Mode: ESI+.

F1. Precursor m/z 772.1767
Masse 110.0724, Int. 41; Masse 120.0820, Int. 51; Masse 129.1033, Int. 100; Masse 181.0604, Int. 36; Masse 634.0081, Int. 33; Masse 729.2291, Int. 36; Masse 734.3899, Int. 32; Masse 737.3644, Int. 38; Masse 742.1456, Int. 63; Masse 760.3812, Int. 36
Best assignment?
Small ions: 129.1033 C6H13N2O+, 120.0820 C8H10N+. Commonly read as 120.0820 (phenylalanine immonium), though other structures fit. Formula: undetermined. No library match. The spectrum may be mixed. It comes off at 849 s. CE 15.

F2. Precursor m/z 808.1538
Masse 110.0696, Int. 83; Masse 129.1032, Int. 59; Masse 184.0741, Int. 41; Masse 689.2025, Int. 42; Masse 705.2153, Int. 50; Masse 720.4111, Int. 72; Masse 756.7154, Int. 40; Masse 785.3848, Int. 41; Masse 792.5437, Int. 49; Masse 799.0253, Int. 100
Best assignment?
Small ions: 129.1032 C6H13N2O+. Formula: undetermined. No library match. The spectrum may be mixed. It comes off at 857 s. CE 15.

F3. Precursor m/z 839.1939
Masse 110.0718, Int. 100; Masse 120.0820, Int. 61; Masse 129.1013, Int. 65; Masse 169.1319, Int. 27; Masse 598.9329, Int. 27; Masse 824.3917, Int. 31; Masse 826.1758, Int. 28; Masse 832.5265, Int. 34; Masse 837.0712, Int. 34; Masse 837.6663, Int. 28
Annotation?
Small ions: 120.0820 C8H10N+. Commonly read as 120.0820 (phenylalanine immonium), though other structures fit. Formula: undetermined. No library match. The spectrum may be mixed. It comes off at 867 s. CE 15.

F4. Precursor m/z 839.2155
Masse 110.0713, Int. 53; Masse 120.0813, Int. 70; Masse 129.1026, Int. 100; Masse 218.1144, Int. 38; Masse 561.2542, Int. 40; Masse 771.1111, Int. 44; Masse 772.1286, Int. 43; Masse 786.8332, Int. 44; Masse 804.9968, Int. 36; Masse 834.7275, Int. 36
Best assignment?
Small ions: 120.0813 C8H10N+, 110.0713 C5H8N3+. Commonly read as 120.0813 (phenylalanine immonium), 110.0713 (histidine immonium), though other structures fit. Formula: undetermined. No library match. The spectrum may be mixed. It comes off at 882 s. CE 15.

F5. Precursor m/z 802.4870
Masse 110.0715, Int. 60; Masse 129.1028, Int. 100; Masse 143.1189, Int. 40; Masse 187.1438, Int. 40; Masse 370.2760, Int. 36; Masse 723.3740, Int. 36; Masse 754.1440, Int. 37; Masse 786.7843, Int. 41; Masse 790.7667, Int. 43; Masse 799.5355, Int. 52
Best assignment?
Small ions: 143.1189 C7H15N2O+, 129.1028 C6H13N2O+, 110.0715 C5H8N3+. Commonly read as 110.0715 (histidine immonium), though other structures fit. Formula: undetermined. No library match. The spectrum may be mixed. It comes off at 887 s. CE 15.

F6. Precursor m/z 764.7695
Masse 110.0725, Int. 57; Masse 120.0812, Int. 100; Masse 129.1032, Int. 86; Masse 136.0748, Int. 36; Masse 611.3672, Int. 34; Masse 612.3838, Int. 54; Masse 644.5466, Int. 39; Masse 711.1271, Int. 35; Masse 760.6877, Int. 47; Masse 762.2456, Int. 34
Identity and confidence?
Small ions: 129.1032 C6H13N2O+, 120.0812 C8H10N+. Commonly read as 120.0812 (phenylalanine immonium), though other structures fit. Formula: undetermined. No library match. The spectrum may be mixed. It comes off at 891 s. CE 15.

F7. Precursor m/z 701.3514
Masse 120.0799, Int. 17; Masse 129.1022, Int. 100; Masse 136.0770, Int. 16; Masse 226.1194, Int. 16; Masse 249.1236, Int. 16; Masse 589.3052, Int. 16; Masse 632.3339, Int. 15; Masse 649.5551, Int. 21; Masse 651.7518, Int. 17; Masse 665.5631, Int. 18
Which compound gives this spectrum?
Ranked ion formulas (unconfirmed): C42H48F3N2O4+, score 0.84. The first would be C42H47F3N2O4 as [M+H]+. Under C42H48F3N2O4+: main product ions: 249.1236 C13H17N2O3+, 129.1022 C6H13N2O+. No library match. The spectrum may be mixed. It comes off at 901 s. CE 15.

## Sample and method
MS platform: Waters SYNAPT G2-S
